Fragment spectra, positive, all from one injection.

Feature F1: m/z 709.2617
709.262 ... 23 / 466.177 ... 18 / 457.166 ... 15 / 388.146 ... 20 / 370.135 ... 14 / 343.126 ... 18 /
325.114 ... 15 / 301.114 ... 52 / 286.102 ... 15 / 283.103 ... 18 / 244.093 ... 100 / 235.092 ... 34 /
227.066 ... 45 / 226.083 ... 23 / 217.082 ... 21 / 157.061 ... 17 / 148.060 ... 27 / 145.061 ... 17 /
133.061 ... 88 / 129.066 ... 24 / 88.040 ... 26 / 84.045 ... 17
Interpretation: Small ions: 157.061 C6H9N2O3+, 145.061 C5H9N2O3+, 129.066 C5H9N2O2+, 88.040 C3H6NO2+, 84.045 C4H6NO+. Elutes at 98 s.

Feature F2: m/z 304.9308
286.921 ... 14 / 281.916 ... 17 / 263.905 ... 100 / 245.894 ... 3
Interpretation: Reads as inorganic or metal-containing ion. Elutes at 98 s.

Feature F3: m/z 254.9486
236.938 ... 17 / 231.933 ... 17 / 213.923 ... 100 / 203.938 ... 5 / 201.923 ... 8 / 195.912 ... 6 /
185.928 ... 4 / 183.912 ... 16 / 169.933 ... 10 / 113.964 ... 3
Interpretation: Reads as inorganic or metal-containing ion. Elutes at 99 s.

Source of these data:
Acquired on: Q Exactive
Material: siderophore standard mixture
Run type: standard
Dose: 5 uM iron
Project: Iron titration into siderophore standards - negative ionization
